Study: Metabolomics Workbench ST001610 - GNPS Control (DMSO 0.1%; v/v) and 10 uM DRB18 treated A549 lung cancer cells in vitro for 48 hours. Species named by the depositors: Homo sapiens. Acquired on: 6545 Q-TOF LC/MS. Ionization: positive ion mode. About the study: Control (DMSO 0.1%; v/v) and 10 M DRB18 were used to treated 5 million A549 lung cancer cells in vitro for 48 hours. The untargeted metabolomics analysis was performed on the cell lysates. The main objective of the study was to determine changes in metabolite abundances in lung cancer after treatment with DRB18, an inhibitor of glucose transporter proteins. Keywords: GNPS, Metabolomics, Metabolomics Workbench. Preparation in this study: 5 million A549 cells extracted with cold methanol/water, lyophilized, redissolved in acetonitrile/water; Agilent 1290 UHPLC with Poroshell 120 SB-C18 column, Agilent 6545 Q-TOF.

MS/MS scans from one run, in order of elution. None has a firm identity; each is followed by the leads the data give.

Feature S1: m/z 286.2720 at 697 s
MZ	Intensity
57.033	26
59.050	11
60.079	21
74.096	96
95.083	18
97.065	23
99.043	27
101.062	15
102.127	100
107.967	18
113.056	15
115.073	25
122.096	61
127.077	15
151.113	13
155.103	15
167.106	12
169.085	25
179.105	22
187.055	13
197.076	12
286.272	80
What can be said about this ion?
By mass alone: 102.127 C6H16N+, 74.096 C4H12N+, 59.050 C3H7O+, 57.033 C3H5O+.

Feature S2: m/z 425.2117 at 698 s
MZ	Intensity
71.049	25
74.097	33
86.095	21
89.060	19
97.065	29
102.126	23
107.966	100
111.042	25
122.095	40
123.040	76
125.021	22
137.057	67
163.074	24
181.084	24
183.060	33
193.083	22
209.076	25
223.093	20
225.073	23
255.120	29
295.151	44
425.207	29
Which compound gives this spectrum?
By mass alone: 97.065 C6H9O+, 89.060 C4H9O2+, 74.097 C4H12N+.

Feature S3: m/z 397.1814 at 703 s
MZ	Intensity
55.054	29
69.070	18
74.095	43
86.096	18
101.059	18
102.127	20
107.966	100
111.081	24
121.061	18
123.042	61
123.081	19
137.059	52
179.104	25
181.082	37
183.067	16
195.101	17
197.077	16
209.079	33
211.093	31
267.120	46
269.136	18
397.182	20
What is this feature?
By mass alone: 111.081 C7H11O+, 102.127 C6H16N+, 86.096 C5H12N+, 74.095 C4H12N+, 69.070 C5H9+, 55.054 C4H7+.

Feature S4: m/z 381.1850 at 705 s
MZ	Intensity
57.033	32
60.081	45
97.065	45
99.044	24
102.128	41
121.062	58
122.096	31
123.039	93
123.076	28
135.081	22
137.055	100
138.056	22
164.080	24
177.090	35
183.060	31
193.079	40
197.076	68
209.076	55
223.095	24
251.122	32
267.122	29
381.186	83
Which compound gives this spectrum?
By mass alone: 135.081 C9H11O+, 122.096 C8H12N+, 102.128 C6H16N+, 99.044 C5H7O2+, 97.065 C6H9O+, 60.081 C3H10N+, 57.033 C3H5O+.

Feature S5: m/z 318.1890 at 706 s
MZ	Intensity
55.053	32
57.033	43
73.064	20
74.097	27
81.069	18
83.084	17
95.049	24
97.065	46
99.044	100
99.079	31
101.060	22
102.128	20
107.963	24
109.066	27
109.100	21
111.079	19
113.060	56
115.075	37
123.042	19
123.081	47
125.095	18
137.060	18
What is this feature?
By mass alone: 123.081 C8H11O+, 109.100 C8H13+, 109.066 C7H9O+, 102.128 C6H16N+, 101.060 C5H9O2+, 97.065 C6H9O+, 95.049 C6H7O+, 81.069 C6H9+, 74.097 C4H12N+, 57.033 C3H5O+.

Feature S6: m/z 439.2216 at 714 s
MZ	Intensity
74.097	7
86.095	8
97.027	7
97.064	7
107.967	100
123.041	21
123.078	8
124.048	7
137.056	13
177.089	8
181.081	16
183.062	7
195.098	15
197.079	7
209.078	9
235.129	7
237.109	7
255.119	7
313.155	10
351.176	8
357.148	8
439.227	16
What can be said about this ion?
By mass alone: 74.097 C4H12N+.

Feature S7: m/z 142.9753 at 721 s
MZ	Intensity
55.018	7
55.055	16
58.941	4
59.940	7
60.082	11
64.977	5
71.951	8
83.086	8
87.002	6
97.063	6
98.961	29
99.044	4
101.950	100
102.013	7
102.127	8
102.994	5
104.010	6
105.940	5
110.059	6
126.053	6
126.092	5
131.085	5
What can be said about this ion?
No confident match or formula.

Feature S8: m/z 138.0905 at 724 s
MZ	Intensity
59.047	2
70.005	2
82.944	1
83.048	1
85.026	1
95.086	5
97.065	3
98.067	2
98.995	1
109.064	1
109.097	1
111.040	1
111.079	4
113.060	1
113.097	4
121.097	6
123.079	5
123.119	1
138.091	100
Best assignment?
Neutral losses: HCN to 111.079. By mass alone: 97.065 C6H9O+, 95.086 C7H11+.
